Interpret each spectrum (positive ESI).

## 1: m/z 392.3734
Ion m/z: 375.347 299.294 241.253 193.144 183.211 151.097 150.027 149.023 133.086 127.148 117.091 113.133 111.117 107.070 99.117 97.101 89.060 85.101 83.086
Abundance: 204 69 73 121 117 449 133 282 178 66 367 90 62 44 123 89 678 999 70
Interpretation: Likely formula C22H46O4 ([M+NH4]+, ion C22H50NO4+). Likely class: Organooxygen compounds. Observed at 6.0 min.
Fragment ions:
  375.347 C22H47O4+ (loss of NH3)
  299.294 C19H39O2+ (loss of C3H11NO2)
  193.144 C9H21O4+ (loss of C13H29N)
  183.211 C13H27+
  151.097 C6H15O4+
  127.148 C9H19+
  117.091 C6H13O2+
  113.133 C8H17+
  111.117 C8H15+
  107.070 C4H11O3+
  99.117 C7H15+
  97.101 C7H13+
  85.101 C6H13+
  83.086 C6H11+

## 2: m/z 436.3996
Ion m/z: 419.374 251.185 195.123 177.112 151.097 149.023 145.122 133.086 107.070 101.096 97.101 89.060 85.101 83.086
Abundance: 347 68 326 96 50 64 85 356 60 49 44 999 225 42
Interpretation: Likely 2-[2-[2-(2-hexadecoxyethoxy)ethoxy]ethoxy]ethanol, CCCCCCCCCCCCCCCCOCCOCCOCCOCCO or a close isomer (C24H50O5, [M+NH4]+). Likely class: Organooxygen compounds. Observed at 6.0 min.
Ranked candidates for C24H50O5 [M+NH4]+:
  2-[2-[2-(2-hexadecoxyethoxy)ethoxy]ethoxy]ethanol, CCCCCCCCCCCCCCCCOCCOCCOCCOCCO 72%
  not listed 28%
Fragment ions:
  419.374 C24H51O5+ (loss of NH3)
  251.185 C12H27O5+ (loss of C12H27N)
  195.123 C8H19O5+
  151.097 C6H15O4+
  145.122 C8H17O2+
  107.070 C4H11O3+
  101.096 C6H13O+
  97.101 C7H13+
  85.101 C6H13+
  83.086 C6H11+

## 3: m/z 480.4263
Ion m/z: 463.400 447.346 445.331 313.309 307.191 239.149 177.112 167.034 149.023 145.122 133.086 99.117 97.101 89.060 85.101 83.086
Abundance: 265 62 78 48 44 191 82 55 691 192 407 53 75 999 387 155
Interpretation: [M+NH4]+ of C26H54O6; a weak lead is 2-[2-[2-[2-(2-hexadecoxyethoxy)ethoxy]ethoxy]ethoxy]ethanol, CCCCCCCCCCCCCCCCOCCOCCOCCOCCOCCO or something close to it. Observed at 6.0 min.
Ranked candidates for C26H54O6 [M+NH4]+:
  2-[2-[2-[2-(2-hexadecoxyethoxy)ethoxy]ethoxy]ethoxy]ethanol, CCCCCCCCCCCCCCCCOCCOCCOCCOCCOCCO 16%
  not listed 84%
Fragment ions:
  463.400 C26H55O6+ (loss of NH3)
  239.149 C10H23O6+
  145.122 C8H17O2+
  99.117 C7H15+
  97.101 C7H13+
  85.101 C6H13+
  83.086 C6H11+

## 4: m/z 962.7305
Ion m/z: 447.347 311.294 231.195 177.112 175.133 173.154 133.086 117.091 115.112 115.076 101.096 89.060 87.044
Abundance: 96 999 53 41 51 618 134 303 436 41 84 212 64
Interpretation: Ion formula probably C49H104NO16+. Observed at 5.9 min.
Ranked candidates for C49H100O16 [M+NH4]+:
  CCCCOCC(C)OCC(C)OCC(C)OCC(C)OCC(C)OCC(C)OCC(C)OCC(C)OCC(C)OCC(C)OCC(C)OCC(C)OCC(C)OCC(C)OCC(C)O (in silico) 13%
  not listed 87%
Fragment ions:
  447.347 C28H47O4+
  311.294 C20H39O2+
  231.195 C13H27O3+
  177.112 C8H17O4+
  175.133 C9H19O3+
  173.154 C10H21O2+
  133.086 C6H13O3+
  117.091 C6H13O2+
  115.112 C7H15O+
  115.076 C6H11O2+
  101.096 C6H13O+
  89.060 C4H9O2+
  87.044 C4H7O2+

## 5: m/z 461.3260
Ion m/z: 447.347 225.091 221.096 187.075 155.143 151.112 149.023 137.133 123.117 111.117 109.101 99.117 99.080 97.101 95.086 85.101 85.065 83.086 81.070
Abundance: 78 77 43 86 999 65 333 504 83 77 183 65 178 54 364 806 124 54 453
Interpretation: Ion formula probably C28H45O5+. A better scan would help confirm this. Observed at 6.0 min.
Fragment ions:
  225.091 C15H13O2+
  221.096 C16H13O+
  187.075 C12H11O2+
  155.143 C10H19O+
  151.112 C10H15O+
  149.023 C8H5O3+
  137.133 C10H17+
  123.117 C9H15+
  111.117 C8H15+
  109.101 C8H13+
  99.117 C7H15+
  99.080 C6H11O+
  97.101 C7H13+
  95.086 C7H11+
  85.101 C6H13+
  85.065 C5H9O+
  83.086 C6H11+
  81.070 C6H9+

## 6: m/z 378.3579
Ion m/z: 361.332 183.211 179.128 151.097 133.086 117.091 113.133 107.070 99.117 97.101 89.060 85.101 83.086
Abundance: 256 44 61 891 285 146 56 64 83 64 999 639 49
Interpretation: [M+NH4]+ of C21H44O4; a weak lead is 2-[2-(2-pentadecoxyethoxy)ethoxy]ethanol, CCCCCCCCCCCCCCCOCCOCCOCCO or something close to it. Likely class: Organooxygen compounds. Observed at 5.9 min.
Ranked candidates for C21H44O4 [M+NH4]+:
  2-[2-(2-pentadecoxyethoxy)ethoxy]ethanol, CCCCCCCCCCCCCCCOCCOCCOCCO 64%
  not listed 36%
Fragment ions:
  361.332 C21H45O4+ (loss of NH3)
  183.211 C13H27+ (loss of C8H21NO4)
  179.128 C8H19O4+ (loss of C13H29N)
  151.097 C6H15O4+
  117.091 C6H13O2+
  113.133 C8H17+
  107.070 C4H11O3+
  99.117 C7H15+
  97.101 C7H13+
  85.101 C6H13+
  83.086 C6H11+

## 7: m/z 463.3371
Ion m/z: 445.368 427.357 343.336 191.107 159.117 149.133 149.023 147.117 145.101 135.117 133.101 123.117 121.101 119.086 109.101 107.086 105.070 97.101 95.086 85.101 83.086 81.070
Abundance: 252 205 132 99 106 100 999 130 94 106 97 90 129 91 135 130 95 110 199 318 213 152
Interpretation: Low-mass fragments fit 159.117 C12H15+, 149.133 C11H17+, 147.117 C11H15+, 145.101 C11H13+, 135.117 C10H15+, 133.101 C10H13+, 123.117 C9H15+, 121.101 C9H13+, 119.086 C9H11+, 109.101 C8H13+, 107.086 C8H11+, 105.070 C8H9+, 97.101 C7H13+, 95.086 C7H11+, 85.101 C6H13+, 83.086 C6H11+, 81.070 C6H9+. Formula: undetermined. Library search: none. Observed at 5.9 min.

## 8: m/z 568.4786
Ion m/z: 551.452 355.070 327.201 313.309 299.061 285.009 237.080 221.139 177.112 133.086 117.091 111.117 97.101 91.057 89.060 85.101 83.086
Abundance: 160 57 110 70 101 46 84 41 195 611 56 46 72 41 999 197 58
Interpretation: [M+NH4]+ of C30H62O8; a weak lead is CCCCCCCCCCCCCCCCOCCOCCOCCOCCOCCOCCOCCO or something close to it. Likely class: Organooxygen compounds. Observed at 6.0 min.
Ranked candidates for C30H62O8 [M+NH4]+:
  CCCCCCCCCCCCCCCCOCCOCCOCCOCCOCCOCCOCCO 69%
  not listed 31%
Fragment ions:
  551.452 C30H63O8+ (loss of NH3)
  327.201 C14H31O8+
  117.091 C6H13O2+
  111.117 C8H15+
  97.101 C7H13+
  85.101 C6H13+
  83.086 C6H11+

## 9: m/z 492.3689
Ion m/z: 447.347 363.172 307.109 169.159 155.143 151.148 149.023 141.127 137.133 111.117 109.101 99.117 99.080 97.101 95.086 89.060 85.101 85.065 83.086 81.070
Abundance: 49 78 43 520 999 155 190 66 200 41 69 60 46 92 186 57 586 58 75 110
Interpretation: Ion formula probably C29H50NO5+. The call may need more than this one scan. Observed at 5.9 min.
Fragment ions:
  447.347 C28H47O4+ (loss of CH3NO)
  169.159 C11H21O+
  155.143 C10H19O+
  151.148 C11H19+
  149.023 C8H5O3+
  141.127 C9H17O+
  137.133 C10H17+
  111.117 C8H15+
  109.101 C8H13+
  99.117 C7H15+
  99.080 C6H11O+
  97.101 C7H13+
  95.086 C7H11+
  85.101 C6H13+
  85.065 C5H9O+
  83.086 C6H11+
  81.070 C6H9+

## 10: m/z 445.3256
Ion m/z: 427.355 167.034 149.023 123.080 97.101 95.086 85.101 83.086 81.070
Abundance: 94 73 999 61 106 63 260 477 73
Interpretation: Low-mass fragments fit 97.101 C7H13+, 95.086 C7H11+, 85.101 C6H13+, 83.086 C6H11+, 81.070 C6H9+. Formula: undetermined. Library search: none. Observed at 6.0 min.

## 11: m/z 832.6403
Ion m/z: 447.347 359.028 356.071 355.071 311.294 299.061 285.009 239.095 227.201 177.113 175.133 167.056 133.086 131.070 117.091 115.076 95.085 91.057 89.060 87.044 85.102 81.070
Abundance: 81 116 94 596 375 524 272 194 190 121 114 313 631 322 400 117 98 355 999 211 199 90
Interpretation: Reads as siloxane background ion. Observed at 5.9 min.

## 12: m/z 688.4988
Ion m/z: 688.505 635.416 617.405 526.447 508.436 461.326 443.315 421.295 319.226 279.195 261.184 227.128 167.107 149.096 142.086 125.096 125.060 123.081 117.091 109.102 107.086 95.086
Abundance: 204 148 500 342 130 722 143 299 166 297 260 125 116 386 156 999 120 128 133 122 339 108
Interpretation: Ion formula C37H70NO10+; adduct and structure open. Likely class: Glycerolipids. A better scan would help confirm this. Observed at 5.9 min.
Fragment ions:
  688.505 precursor
  526.447 C31H60NO5+ (loss of C6H10O5)
  508.436 C31H58NO4+ (loss of C6H12O6)
  319.226 C20H31O3+
  279.195 C17H27O3+
  261.184 C17H25O2+
  227.128 C12H19O4+
  167.107 C10H15O2+
  149.096 C10H13O+
  125.096 C8H13O+
  125.060 C7H9O2+
  123.081 C8H11O+
  117.091 C6H13O2+
  109.102 C8H13+
  107.086 C8H11+
  95.086 C7H11+

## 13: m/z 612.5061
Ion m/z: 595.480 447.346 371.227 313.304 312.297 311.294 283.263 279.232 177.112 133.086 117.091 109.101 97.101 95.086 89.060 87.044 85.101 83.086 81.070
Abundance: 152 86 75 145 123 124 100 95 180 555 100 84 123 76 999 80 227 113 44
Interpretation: [M+NH4]+ of C32H66O9; a weak lead is CCCCCCCCCCCCCCCCOCCOCCOCCOCCOCCOCCOCCOCCO or something close to it. Likely class: Organooxygen compounds. Observed at 6.0 min.
Ranked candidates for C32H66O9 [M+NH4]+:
  CCCCCCCCCCCCCCCCOCCOCCOCCOCCOCCOCCOCCOCCO 51%
  not listed 49%
Fragment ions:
  595.480 C32H67O9+ (loss of NH3)
  371.227 C16H35O9+
  311.294 C20H39O2+
  283.263 C18H35O2+
  279.232 C18H31O2+
  117.091 C6H13O2+
  109.101 C8H13+
  97.101 C7H13+
  95.086 C7H11+
  87.044 C4H7O2+
  85.101 C6H13+
  83.086 C6H11+
  81.070 C6H9+

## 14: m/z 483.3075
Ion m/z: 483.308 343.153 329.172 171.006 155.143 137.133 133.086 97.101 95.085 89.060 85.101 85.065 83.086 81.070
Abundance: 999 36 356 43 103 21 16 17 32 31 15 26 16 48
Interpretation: Ion formula probably C28H44NaO5+. This ion alone may not settle the call. Observed at 5.9 min.
Fragment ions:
  483.308 precursor
  343.153 C18H24NaO5+ (loss of C10H20)
  329.172 C18H26NaO4+ (loss of C10H18O)
  155.143 C10H19O+
  137.133 C10H17+
  97.101 C7H13+
  95.085 C7H11+
  85.101 C6H13+
  85.065 C5H9O+
  83.086 C6H11+
  81.070 C6H9+

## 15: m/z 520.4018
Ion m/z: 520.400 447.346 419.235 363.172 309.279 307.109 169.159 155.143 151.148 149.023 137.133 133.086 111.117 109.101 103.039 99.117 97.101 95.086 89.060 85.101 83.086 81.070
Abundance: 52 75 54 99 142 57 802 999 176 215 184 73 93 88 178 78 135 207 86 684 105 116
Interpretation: Low-mass fragments fit 151.148 C11H19+, 137.133 C10H17+, 133.086 C6H13O3+, 111.117 C8H15+, 109.101 C8H13+, 103.039 C4H7O3+, 99.117 C7H15+, 97.101 C7H13+, 95.086 C7H11+, 89.060 C4H9O2+, 85.101 C6H13+, 83.086 C6H11+, 81.070 C6H9+. Formula candidates: C31H54NO5+ (94% of fragment height). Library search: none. Observed at 5.9 min.

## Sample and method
Species: Amycolatopsis
Acquired on: Q-Exactive
Preparation in this study: Cell culture extracts analysed by LC-MS/MS on a Q-Exactive instrument.
Study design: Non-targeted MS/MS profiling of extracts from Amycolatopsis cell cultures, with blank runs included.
Material: cell culture extract
Method: Q-Exactive LC-MS/MS
Dataset: Amycolatopsis Extracts
